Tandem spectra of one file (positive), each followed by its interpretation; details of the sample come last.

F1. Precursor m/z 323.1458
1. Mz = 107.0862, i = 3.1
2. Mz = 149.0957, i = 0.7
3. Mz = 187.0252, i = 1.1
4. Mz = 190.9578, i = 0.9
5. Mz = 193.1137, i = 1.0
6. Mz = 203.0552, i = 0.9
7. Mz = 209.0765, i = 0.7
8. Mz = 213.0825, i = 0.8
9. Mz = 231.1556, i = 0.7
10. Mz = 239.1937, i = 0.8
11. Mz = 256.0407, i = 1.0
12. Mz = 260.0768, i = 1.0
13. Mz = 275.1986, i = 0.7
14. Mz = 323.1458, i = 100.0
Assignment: Ion formula C15H24NaO6+; adduct and structure open. Another ion of the same compound would help confirm this. Retention time: 5.6 min.

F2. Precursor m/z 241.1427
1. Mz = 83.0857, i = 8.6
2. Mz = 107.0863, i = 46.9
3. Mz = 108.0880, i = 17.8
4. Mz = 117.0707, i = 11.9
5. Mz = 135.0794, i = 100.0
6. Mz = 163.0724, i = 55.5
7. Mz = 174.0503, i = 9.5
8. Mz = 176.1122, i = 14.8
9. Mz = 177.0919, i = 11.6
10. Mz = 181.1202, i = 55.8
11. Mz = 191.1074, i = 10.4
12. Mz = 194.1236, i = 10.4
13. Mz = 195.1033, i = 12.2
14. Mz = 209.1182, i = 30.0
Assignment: Likely formula C13H20O4 ([M+H]+, ion C13H21O4+). Retention time: 5.7 min.
Peaks:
- 83.0857: C6H11+ (loss of C7H10O4)
- 107.0863: C8H11+ (loss of C5H10O4)
- 117.0707: C9H9+ (loss of C4H12O4)
- 135.0794: C9H11O+ (loss of C4H10O3)
- 177.0919: C11H13O2+ (loss of C2H8O2)
- 181.1202: C11H17O2+ (loss of C2H4O2)
- 191.1074: C12H15O2+ (loss of CH6O2)
- 209.1182: C12H17O3+ (loss of CH4O)

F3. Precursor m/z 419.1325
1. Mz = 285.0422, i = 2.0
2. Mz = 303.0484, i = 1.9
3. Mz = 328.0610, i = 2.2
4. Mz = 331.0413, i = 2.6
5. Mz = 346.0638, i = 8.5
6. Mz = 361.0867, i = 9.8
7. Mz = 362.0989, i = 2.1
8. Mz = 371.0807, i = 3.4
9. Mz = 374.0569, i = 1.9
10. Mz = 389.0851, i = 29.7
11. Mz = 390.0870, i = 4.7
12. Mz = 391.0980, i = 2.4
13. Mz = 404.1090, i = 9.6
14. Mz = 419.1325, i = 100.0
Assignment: [M+H]+ of C21H22O9; a weak lead is 7-Hydroxy-3,3',4',5,6,8-hexamethoxyflavone, COc1ccc(-c2oc3c(OC)c(O)c(OC)c(OC)c3c(=O)c2OC)cc1OC or something close to it. Likely class: Flavonoids. Retention time: 5.7 min.
Possible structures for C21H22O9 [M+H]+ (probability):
- COc1ccc(-c2oc3c(OC)c(OC)c(OC)c(O)c3c(=O)c2OC)cc1OC, p=30%
- Natsudaidain, COc1ccc(-c2oc3c(OC)c(OC)c(OC)c(OC)c3c(=O)c2O)cc1OC, p=7%
- 7-Hydroxy-3,3',4',5,6,8-hexamethoxyflavone, COc1ccc(-c2oc3c(OC)c(O)c(OC)c(OC)c3c(=O)c2OC)cc1OC, p=5%
- Gardenin A, COc1cc(-c2cc(=O)c3c(O)c(OC)c(OC)c(OC)c3o2)cc(OC)c1OC, p=3%
- other, p=55%
Peaks:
- 303.0484: C15H11O7+ (loss of C6H12O2)
- 331.0413: C16H11O8+ (loss of C5H12O)
- 389.0851: C19H17O9+ (loss of C2H6)
- 391.0980: C19H19O9+ (loss of C2H4)
- 419.1325: C21H23O9+ precursor

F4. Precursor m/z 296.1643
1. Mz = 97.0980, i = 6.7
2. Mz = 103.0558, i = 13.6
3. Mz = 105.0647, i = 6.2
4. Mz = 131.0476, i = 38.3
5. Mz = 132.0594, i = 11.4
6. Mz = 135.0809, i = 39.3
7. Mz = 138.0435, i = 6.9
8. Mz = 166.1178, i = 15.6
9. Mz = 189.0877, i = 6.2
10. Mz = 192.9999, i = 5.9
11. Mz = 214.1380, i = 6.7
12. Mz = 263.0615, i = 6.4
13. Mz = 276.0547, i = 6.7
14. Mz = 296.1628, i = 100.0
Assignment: Tentatively Herclavine, COc1ccc(CCN(C)C(=O)C=Cc2ccccc2)cc1 (C19H21NO2, [M+H]+). Retention time: 5.7 min.

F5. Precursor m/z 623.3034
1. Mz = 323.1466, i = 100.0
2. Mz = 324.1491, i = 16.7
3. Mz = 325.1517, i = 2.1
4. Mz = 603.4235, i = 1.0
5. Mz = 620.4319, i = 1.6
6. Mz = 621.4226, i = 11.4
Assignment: Tentative composition C30H48NaO12+. Retention time: 5.8 min.

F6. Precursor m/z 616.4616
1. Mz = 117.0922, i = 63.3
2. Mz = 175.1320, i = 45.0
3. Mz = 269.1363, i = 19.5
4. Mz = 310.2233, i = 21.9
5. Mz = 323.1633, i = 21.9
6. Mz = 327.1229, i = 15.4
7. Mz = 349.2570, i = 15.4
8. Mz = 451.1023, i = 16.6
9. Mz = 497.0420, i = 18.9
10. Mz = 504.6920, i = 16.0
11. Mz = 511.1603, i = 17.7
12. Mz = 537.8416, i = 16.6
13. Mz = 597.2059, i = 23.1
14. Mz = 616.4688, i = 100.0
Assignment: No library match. No confident formula. Retention time: 5.8 min.

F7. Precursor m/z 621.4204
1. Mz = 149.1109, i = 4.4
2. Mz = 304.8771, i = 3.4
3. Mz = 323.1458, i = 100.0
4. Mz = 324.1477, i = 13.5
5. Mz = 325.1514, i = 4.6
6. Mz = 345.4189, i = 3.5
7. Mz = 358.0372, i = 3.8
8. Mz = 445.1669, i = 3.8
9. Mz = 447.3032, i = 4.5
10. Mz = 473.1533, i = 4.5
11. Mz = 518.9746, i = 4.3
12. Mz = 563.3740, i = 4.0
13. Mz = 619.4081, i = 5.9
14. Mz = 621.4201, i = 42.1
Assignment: [M+Na]+ of C30H62O11; a weak lead is PPG (10), CC(O)COC(C)COC(C)COC(C)COC(C)COC(C)COC(C)COC(C)COC(C)COC(C)CO or something close to it. Another ion of the same compound would help confirm this. Retention time: 5.9 min.

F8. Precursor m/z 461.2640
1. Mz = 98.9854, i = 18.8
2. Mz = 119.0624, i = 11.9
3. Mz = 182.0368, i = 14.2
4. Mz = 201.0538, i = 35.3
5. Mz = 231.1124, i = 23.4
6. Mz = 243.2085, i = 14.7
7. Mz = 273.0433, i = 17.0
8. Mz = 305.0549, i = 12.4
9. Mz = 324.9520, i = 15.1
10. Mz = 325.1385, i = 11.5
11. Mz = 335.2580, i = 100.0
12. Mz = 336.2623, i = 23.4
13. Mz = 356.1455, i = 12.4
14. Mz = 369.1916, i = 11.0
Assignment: Likely formula C23H41O7P ([M+H]+, ion C23H42O7P+). A better scan would help confirm this. Retention time: 5.9 min.
Possible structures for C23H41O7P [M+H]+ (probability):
- CCC=CCC=CCC=CCCCCCCCC(=O)OCC(O)COP(=O)(O)OCC, p=22%
- CCCCCC=CCC=CCC=CCCCCC(=O)OCC(O)COP(=O)(O)OCC, p=20%
- CCCCCC=CCC=CCC=CCC=CCCCC(O)OCC(O)COP(=O)(O)O, p=3%
- other, p=55%
Peaks:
- 201.0538: C12H9O3+
- 231.1124: C11H20O3P+
- 243.2085: C18H27+
- 325.1385: C13H26O7P+ (loss of C10H16)
- 335.2580: C21H35O3+ (loss of C2H7O4P)

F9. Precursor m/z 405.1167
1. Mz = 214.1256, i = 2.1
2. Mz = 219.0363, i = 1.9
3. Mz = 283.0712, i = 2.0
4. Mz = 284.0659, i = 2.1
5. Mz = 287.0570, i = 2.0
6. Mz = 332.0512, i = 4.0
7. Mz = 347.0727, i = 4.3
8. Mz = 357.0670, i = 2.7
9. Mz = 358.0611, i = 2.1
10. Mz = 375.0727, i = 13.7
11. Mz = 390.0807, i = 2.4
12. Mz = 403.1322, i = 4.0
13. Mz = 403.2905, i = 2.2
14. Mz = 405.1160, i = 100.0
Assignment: Tentative composition C20H21O9+. Retention time: 6.0 min.

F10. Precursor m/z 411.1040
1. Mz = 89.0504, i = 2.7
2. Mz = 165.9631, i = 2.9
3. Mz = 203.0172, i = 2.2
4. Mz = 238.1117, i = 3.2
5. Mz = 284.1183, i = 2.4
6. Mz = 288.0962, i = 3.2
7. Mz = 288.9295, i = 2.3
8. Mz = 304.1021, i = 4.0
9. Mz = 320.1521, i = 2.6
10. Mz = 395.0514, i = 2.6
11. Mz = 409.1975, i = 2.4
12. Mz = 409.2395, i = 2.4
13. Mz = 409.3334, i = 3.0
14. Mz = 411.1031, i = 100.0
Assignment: Tentative composition C20H20NaO8+. A better scan would help confirm this. Retention time: 6.1 min.

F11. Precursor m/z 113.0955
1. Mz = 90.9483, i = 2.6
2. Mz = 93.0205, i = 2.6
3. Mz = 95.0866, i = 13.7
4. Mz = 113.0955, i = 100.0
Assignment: Likely formula C7H12O ([M+H]+, ion C7H13O+). A better scan would help confirm this. Retention time: 6.1 min.
Possible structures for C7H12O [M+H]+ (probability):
- 2-methylcyclohexanone, CC1CCCCC1=O, p=31%
- 5-Methyl-5-hexen-2-one, C=C(C)CCC(C)=O, p=4%
- 2-ethyl-4-methylideneoxolane, C=C1COC(CC)C1, p=3%
- other, p=62%
Peaks:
- 95.0866: C7H11+ (loss of H2O)
- 113.0955: C7H13O+ precursor

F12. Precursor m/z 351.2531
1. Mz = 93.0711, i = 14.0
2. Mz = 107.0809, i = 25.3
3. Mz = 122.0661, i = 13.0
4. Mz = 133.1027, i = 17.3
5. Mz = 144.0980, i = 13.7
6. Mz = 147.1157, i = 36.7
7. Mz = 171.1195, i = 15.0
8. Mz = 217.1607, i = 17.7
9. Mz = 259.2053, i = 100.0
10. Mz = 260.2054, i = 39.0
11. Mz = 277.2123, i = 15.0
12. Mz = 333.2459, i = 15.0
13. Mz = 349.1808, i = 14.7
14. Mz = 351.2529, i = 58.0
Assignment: Ion formula C21H35O4+; adduct and structure open. Retention time: 6.2 min.

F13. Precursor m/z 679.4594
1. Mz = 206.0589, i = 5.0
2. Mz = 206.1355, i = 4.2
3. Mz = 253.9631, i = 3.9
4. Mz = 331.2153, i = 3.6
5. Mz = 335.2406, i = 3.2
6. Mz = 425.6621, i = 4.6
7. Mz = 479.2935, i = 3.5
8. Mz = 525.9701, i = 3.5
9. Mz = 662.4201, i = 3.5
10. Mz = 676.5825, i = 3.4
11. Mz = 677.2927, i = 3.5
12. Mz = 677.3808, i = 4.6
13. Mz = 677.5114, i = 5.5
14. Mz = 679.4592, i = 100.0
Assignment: Tentative composition C33H68NaO12+. Another ion of the same compound would help confirm this. Retention time: 6.3 min.

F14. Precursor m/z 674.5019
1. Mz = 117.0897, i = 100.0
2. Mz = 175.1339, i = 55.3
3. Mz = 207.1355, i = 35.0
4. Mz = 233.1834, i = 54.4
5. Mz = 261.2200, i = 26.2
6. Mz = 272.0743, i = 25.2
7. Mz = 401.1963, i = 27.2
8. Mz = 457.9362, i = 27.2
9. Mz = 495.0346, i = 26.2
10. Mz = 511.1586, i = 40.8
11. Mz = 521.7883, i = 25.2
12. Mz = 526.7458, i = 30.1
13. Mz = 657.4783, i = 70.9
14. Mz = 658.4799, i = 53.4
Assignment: Ion formula C33H72NO12+; adduct and structure open. Another ion of the same compound would help confirm this. Retention time: 6.3 min.

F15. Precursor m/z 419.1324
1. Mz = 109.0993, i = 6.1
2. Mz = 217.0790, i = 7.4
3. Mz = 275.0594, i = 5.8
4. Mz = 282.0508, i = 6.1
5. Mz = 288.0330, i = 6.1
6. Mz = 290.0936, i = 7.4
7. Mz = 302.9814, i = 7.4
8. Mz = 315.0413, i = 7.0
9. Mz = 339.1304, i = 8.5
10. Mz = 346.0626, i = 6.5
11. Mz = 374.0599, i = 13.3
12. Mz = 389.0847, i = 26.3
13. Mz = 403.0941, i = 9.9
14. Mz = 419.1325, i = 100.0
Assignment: Tentative composition C21H23O9+. Retention time: 6.3 min.

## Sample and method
Organism or sample type: Citrus sinensis
Mass spectrometer: maXis 4G
Study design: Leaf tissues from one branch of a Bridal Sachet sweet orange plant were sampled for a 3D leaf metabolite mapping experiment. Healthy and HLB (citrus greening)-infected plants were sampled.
Sample: material: leaf; extract: ethanol (100%)
Title: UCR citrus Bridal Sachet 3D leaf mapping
Keywords: citrus, orange, HLB, greening, leaf
Repository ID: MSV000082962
